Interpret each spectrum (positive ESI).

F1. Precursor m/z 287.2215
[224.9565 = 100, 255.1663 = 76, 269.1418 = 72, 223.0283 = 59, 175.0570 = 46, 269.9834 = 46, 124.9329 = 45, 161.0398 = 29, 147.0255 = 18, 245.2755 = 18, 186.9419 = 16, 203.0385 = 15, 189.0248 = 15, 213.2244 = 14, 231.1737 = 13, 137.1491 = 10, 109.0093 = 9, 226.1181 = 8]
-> Tentative composition C16H31O4+. Much of the strong signal is not assigned to this ion. The spectrum may be mixed. Retention time: 66.3 min. CE 35.

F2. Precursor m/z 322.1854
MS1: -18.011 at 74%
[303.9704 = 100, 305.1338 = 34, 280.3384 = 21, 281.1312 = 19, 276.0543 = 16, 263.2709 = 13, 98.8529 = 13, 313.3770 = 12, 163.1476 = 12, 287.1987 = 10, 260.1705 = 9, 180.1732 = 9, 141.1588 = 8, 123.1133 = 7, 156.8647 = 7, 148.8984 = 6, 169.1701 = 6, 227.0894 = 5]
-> Unknown. Retention time: 68.0 min. CE 35.

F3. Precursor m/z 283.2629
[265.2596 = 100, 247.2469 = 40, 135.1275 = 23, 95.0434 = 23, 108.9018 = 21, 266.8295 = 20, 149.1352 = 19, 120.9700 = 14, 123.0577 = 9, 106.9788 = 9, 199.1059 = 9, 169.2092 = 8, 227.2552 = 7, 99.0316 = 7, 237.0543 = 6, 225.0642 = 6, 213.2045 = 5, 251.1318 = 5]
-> Tentative composition C18H35O2+. Much of the strong signal is not assigned to this ion. Retention time: 68.4 min. CE 35.

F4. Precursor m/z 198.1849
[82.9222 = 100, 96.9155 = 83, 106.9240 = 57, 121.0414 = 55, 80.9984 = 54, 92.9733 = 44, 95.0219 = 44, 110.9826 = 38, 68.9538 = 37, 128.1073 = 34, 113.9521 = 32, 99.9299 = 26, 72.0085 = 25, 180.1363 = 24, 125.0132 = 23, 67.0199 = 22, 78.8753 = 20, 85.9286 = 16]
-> Tentative composition C12H24NO+. Much of the strong signal is not assigned to this ion. Retention time: 68.6 min. CE 35.

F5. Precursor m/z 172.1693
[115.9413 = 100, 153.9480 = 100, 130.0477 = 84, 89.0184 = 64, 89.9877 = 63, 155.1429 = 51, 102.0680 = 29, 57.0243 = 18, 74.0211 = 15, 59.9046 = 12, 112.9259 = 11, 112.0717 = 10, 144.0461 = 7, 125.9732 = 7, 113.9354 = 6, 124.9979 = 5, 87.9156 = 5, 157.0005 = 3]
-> Tentative composition C10H22NO+. Much of the strong signal is not assigned to this ion. Retention time: 67.8 min. CE 35.

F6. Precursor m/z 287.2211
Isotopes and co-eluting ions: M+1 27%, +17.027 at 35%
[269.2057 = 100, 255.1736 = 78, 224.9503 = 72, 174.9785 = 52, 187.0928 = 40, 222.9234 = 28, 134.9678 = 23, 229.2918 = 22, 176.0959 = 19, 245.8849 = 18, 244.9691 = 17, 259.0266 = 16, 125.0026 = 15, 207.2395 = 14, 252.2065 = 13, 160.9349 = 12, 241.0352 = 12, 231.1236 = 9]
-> Tentative composition C16H31O4+. Much of the strong signal is not assigned to this ion. Retention time: 67.2 min. CE 35.

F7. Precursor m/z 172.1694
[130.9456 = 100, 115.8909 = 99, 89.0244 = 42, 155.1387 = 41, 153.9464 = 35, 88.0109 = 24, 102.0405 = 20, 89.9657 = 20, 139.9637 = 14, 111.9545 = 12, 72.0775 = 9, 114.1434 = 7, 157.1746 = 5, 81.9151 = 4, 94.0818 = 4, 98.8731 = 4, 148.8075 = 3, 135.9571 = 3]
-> Tentative composition C10H22NO+. Much of the strong signal is not assigned to this ion. The spectrum may be mixed. Retention time: 66.2 min. CE 35.

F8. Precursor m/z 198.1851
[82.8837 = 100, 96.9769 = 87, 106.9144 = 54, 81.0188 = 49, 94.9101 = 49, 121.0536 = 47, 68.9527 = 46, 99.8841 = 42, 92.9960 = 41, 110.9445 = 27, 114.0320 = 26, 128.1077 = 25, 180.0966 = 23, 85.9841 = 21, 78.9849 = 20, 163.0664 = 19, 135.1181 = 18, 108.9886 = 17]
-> Tentative composition C12H24NO+. Much of the strong signal is not assigned to this ion. Retention time: 67.3 min. CE 35.

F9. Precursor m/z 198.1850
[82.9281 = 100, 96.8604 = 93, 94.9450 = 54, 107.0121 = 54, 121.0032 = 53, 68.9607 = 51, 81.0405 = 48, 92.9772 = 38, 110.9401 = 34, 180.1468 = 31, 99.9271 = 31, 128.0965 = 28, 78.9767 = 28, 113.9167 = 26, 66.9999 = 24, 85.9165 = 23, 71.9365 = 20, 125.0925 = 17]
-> Tentative composition C12H24NO+. Much of the strong signal is not assigned to this ion. Retention time: 66.4 min. CE 35.

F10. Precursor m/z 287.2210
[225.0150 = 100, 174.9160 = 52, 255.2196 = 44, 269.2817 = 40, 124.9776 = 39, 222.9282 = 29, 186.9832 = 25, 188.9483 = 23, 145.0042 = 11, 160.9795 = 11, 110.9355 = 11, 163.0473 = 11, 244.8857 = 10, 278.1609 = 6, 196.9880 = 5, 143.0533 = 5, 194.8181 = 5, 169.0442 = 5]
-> Tentative composition C16H31O4+. A better scan would help confirm this. Much of the strong signal is not assigned to this ion. Retention time: 66.3 min. CE 35.

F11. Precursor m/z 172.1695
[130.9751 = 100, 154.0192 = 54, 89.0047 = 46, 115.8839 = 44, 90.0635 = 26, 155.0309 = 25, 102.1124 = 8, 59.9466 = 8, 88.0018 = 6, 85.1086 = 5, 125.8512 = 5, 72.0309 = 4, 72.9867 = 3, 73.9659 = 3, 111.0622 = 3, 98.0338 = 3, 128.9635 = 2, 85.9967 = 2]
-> Tentative composition C10H22NO+. Much of the strong signal is not assigned to this ion. Retention time: 67.1 min. CE 35.

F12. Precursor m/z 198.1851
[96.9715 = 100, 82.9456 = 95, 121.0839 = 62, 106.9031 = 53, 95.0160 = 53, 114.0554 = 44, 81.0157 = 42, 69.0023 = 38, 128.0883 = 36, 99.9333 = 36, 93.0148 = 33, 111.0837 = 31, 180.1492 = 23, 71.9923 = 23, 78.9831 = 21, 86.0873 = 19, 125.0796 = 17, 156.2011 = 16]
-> Tentative composition C12H24NO+. Much of the strong signal is not assigned to this ion. Retention time: 67.8 min. CE 35.

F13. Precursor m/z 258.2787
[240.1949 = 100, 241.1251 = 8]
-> Tentative composition C16H36NO+. A better scan would help confirm this. Much of the strong signal is not assigned to this ion. Retention time: 67.2 min. CE 35.

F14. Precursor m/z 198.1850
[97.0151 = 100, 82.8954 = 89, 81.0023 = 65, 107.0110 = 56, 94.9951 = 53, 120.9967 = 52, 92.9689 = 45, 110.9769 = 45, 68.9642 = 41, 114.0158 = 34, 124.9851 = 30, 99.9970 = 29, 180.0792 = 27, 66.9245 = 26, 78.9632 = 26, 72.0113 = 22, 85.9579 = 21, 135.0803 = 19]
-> Tentative composition C12H24NO+. Much of the strong signal is not assigned to this ion. The spectrum may be mixed. Retention time: 66.8 min. CE 35.

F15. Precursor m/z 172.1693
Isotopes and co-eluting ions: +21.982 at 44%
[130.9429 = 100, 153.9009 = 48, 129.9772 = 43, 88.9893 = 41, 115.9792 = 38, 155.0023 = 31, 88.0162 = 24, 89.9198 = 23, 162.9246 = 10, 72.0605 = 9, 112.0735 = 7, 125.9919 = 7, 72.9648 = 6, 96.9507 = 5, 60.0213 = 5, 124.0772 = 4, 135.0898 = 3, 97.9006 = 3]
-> Tentative composition C10H22NO+. Much of the strong signal is not assigned to this ion. Retention time: 66.4 min. CE 35.

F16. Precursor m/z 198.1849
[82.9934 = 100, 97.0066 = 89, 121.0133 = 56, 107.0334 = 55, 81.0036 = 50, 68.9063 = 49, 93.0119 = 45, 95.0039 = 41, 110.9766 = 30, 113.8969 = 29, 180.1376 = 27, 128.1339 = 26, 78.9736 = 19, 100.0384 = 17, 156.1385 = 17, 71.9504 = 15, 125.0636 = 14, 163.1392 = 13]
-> No confident match or formula. The spectrum may be mixed. Retention time: 68.2 min. CE 35.

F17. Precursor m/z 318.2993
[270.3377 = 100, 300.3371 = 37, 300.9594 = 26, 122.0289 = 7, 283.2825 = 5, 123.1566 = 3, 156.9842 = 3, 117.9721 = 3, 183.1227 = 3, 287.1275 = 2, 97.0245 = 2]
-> Tentative composition C18H40NO3+. A better scan would help confirm this. Much of the strong signal is not assigned to this ion. Retention time: 67.4 min. CE 35.

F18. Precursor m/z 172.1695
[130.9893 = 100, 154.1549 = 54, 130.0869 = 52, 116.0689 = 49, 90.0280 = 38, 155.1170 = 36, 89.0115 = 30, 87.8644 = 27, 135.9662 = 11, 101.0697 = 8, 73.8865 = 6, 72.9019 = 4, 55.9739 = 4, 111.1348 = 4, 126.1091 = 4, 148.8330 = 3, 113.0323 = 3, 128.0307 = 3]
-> Tentative composition C10H22NO+. Much of the strong signal is not assigned to this ion. The spectrum may be mixed. Retention time: 68.3 min. CE 35.

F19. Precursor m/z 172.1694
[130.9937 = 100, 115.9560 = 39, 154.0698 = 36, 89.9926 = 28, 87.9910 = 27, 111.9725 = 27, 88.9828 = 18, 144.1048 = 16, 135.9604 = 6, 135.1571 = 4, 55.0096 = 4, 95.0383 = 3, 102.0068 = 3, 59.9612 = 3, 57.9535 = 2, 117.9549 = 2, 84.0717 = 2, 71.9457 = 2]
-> Tentative composition C10H22NO+. Much of the strong signal is not assigned to this ion. The spectrum may be mixed. Retention time: 66.9 min. CE 35.

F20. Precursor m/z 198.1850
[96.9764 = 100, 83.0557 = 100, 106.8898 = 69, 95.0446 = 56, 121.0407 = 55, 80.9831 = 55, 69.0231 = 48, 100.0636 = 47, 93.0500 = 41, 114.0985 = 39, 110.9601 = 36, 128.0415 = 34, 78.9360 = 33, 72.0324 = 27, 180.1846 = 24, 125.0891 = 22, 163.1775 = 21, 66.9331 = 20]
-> Tentative composition C12H24NO+. Much of the strong signal is not assigned to this ion. Retention time: 67.8 min. CE 35.

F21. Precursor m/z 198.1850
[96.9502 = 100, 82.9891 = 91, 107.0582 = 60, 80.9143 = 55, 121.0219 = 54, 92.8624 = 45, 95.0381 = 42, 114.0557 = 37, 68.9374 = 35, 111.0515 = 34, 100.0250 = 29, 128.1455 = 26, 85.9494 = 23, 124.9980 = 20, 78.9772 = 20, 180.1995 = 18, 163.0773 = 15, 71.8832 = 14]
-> Tentative composition C12H24NO+. Much of the strong signal is not assigned to this ion. Retention time: 68.7 min. CE 35.

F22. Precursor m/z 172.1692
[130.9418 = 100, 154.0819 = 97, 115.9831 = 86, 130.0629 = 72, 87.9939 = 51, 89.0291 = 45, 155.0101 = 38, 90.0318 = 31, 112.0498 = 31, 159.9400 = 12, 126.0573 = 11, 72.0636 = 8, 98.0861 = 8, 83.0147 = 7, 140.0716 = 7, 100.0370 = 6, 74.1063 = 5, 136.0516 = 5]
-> Tentative composition C10H22NO+. Much of the strong signal is not assigned to this ion. Retention time: 67.7 min. CE 35.

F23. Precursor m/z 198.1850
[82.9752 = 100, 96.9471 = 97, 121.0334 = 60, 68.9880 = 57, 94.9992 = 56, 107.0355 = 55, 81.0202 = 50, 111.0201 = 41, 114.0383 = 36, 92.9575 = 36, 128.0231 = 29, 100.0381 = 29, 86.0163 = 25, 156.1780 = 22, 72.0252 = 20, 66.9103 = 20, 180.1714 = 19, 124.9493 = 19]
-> Unassigned. Retention time: 68.2 min. CE 35.

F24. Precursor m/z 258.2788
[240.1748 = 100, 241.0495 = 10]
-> Tentative composition C16H36NO+. Much of the strong signal is not assigned to this ion. The spectrum may be mixed. Retention time: 67.1 min. CE 35.

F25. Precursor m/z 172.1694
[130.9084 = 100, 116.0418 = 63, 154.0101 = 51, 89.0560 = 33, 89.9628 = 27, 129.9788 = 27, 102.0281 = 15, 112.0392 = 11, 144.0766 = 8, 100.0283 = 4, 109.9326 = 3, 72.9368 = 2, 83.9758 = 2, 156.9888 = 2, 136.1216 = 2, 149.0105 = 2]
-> Tentative composition C10H22NO+. Much of the strong signal is not assigned to this ion. The spectrum may be mixed. Retention time: 68.2 min. CE 35.

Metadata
MS platform: LTQ-FT (Thermo Fisher Scientific)
Sample metadata: blank injection
Dataset: LC-MS analysis of parsley
